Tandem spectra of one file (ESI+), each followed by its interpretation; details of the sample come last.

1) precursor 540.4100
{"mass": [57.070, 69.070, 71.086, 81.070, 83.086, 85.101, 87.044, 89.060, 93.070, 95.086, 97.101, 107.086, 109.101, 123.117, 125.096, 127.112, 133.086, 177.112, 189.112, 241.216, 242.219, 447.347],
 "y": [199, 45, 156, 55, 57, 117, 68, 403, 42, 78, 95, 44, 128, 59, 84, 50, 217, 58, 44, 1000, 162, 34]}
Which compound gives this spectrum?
Tentative composition C27H58NO9+. The call may need more than this one scan. Estimated probability 0.58. RT = 4.4 min.
Structure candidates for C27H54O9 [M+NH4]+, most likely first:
  CCCCCCCCCCCC(=O)OCCOCCOCCOCCOCCOCCOCCOC, p=21%
  something else, p=79%

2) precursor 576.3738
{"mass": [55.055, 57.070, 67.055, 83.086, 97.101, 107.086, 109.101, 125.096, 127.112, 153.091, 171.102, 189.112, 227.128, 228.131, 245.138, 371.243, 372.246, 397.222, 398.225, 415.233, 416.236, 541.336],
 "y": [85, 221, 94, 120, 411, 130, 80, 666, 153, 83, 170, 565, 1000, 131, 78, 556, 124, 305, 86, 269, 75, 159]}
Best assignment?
Losses from the precursor: H2O + NH3 to 541.336. Tentative composition C29H54NO10+. RT = 4.4 min

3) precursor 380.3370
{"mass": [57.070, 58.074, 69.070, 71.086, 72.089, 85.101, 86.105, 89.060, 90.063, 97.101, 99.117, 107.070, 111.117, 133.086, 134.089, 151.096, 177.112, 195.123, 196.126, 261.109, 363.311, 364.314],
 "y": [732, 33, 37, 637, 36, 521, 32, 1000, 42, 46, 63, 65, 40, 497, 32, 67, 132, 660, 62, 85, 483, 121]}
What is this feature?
Losses from the precursor: NH3 to 363.311. [M+NH4]+ of C20H42O5; probably 3,6,9,12-Tetraoxatetracosan-1-ol, CCCCCCCCCCCCOCCOCCOCCOCCO or a near isomer. Class: Organooxygen compounds. Estimated probability 0.79. RT = 4.4 min.
Structure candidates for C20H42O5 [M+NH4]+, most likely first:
  3,6,9,12-Tetraoxatetracosan-1-ol, CCCCCCCCCCCCOCCOCCOCCOCCO, p=79%
  2-[2-[2-[2-(5-methylundecoxy)ethoxy]ethoxy]ethoxy]ethanol, CCCCCCC(C)CCCCOCCOCCOCCOCCO, p=5%
  something else, p=16%

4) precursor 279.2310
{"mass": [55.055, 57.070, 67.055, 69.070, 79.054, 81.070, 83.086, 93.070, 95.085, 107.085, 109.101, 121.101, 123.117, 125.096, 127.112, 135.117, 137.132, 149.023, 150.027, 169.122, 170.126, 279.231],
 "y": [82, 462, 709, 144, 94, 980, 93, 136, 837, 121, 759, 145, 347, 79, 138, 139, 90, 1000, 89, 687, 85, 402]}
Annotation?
Ion formula C18H31O2+; adduct and structure open. Class: Fatty Acyls. Estimated probability 1.00. RT = 4.4 min

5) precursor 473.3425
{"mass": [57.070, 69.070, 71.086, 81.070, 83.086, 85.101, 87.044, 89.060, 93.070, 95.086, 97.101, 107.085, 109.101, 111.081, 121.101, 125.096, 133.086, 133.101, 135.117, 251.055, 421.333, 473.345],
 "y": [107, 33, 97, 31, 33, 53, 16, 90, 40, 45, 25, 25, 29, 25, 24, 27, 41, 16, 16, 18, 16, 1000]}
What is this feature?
C24H50NaO7+; most likely C24H50O7 as [M+Na]+. No structure assigned. This ion alone may not settle the call. Estimated probability 0.77. RT = 4.4 min

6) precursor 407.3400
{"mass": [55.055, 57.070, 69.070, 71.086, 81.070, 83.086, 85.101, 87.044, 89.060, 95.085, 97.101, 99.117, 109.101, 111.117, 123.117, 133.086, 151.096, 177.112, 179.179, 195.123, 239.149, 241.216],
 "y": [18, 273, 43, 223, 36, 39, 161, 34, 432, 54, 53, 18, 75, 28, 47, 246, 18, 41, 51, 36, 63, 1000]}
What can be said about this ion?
By mass alone: 109.101 C8H13+, 89.060 C4H9O2+, 85.101 C6H13+, 71.086 C5H11+, 57.070 C4H9+. RT = 4.5 min

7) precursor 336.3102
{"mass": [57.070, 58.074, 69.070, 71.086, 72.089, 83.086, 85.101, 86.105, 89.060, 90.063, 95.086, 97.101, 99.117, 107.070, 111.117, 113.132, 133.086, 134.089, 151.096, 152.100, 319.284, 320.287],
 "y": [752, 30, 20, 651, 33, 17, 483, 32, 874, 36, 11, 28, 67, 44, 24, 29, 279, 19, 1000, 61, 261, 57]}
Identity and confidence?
Losses from the precursor: NH3 to 319.284. [M+NH4]+ of C18H38O4; probably Triethylene Glycol Monododecyl Ether, CCCCCCCCCCCCOCCOCCOCCO or a near isomer. Class: Organooxygen compounds. Estimated probability 0.79. RT = 4.5 min.
Structure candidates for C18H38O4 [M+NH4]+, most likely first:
  Triethylene Glycol Monododecyl Ether, CCCCCCCCCCCCOCCOCCOCCO, p=79%
  2-[2-[2-(10-methylundecoxy)ethoxy]ethoxy]ethanol, CC(C)CCCCCCCCCOCCOCCOCCO, p=3%
  something else, p=18%

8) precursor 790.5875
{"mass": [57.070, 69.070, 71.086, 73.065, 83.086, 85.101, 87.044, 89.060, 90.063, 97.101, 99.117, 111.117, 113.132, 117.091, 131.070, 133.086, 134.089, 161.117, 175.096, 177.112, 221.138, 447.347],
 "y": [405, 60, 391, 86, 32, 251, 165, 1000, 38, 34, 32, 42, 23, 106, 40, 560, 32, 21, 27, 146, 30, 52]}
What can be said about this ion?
C39H84NO14+; most likely C39H80O14 as [M+NH4]+. No structure assigned. Class: Organooxygen compounds. Estimated probability 0.90. RT = 4.5 min.
Structure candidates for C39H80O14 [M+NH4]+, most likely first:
  CCCCCCCCCCCCCOCCOCCOCCOCCOCCOCCOCCOCCOCCOCCOCCOCCOCCO, p=26%
  CC(C)CCCCCCCCCCOCCOCCOCCOCCOCCOCCOCCOCCOCCOCCOCCOCCOCCO, p=5%
  something else, p=69%

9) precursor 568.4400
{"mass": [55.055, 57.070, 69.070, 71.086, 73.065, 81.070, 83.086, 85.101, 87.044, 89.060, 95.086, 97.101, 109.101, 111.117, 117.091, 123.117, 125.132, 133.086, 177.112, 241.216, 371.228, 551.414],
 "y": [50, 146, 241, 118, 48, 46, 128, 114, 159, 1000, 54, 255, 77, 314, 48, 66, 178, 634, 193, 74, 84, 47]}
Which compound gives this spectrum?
Tentative composition C29H62NO9+. Estimated probability 0.68. RT = 4.5 min

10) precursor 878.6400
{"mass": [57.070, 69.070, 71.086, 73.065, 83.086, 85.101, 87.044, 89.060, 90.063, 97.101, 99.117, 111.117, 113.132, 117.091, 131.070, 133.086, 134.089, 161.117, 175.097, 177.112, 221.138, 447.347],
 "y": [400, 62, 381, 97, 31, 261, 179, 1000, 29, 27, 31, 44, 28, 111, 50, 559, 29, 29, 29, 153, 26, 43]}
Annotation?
[M+NH4]+ of C43H88O16; a weak lead is CCCCCCCCCCCCCOCCOCCOCCOCCOCCOCCOCCOCCOCCOCCOCCOCCOCCOCCOCCO or something close to it. Class: Organooxygen compounds. Estimated probability 0.51. RT = 4.5 min.
Structure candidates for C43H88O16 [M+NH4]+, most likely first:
  CCCCCCCCCCCCCOCCOCCOCCOCCOCCOCCOCCOCCOCCOCCOCCOCCOCCOCCOCCO, p=28%
  CC(C)CCCCCCCCCCOCCOCCOCCOCCOCCOCCOCCOCCOCCOCCOCCOCCOCCOCCOCCO, p=7%
  something else, p=65%

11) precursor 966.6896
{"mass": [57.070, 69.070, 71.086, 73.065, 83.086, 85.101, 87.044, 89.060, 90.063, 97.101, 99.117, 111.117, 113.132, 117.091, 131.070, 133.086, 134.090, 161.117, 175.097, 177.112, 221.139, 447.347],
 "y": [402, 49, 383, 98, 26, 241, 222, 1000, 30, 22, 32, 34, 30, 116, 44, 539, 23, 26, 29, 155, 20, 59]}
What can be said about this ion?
[M+NH4]+ of C47H96O18; a weak lead is CCCCCCCCCCCCCOCCOCCOCCOCCOCCOCCOCCOCCOCCOCCOCCOCCOCCOCCOCCOCCOCCO or something close to it. Estimated probability 0.51. RT = 4.5 min.
Structure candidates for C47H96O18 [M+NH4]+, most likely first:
  CCCCCCCCCCCCCOCCOCCOCCOCCOCCOCCOCCOCCOCCOCCOCCOCCOCCOCCOCCOCCOCCO, p=28%
  CC(C)CCCCCCCCCCOCCOCCOCCOCCOCCOCCOCCOCCOCCOCCOCCOCCOCCOCCOCCOCCOCCO, p=15%
  something else, p=57%

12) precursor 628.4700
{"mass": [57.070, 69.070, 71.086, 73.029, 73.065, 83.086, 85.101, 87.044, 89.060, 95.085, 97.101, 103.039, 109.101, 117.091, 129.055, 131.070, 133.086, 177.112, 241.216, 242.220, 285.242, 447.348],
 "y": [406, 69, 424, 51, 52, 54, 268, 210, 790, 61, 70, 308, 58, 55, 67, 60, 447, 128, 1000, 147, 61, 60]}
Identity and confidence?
By mass alone: 103.039 C4H7O3+, 89.060 C4H9O2+, 85.101 C6H13+, 71.086 C5H11+, 57.070 C4H9+. RT = 4.5 min

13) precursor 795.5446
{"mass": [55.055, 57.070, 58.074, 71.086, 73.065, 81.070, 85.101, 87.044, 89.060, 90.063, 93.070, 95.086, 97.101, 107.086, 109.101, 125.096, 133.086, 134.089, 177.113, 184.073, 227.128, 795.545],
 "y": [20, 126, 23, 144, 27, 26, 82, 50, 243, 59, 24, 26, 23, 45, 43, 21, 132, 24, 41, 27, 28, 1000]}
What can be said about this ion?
C39H80NaO14+; most likely C39H80O14 as [M+Na]+. No structure assigned. Class: Organooxygen compounds. This ion alone may not settle the call. Estimated probability 0.82. RT = 4.5 min

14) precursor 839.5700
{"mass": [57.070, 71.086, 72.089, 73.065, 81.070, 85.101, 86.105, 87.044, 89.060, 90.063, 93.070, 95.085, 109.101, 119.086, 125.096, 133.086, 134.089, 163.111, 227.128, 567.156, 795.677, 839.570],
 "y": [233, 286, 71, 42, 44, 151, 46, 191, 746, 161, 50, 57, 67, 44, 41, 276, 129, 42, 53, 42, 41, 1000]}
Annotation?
Tentative composition C41H84NaO15+. This ion alone may not settle the call. Estimated probability 0.67. RT = 4.5 min

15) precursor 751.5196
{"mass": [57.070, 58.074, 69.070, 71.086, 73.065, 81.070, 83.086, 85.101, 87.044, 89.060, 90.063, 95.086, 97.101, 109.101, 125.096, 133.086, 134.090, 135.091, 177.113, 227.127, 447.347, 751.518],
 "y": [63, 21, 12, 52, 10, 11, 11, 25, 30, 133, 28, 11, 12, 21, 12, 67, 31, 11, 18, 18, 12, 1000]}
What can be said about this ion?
By mass alone: 89.060 C4H9O2+, 87.044 C4H7O2+, 85.101 C6H13+, 71.086 C5H11+, 57.070 C4H9+. RT = 4.5 min

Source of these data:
Species: Homo sapiens
Instrument: Q Exactive
Run details: extract: ethanol-water (9:1); material: arm skin swab; method: C18 reverse phase, positive ESI, Q Exactive; time: day 6
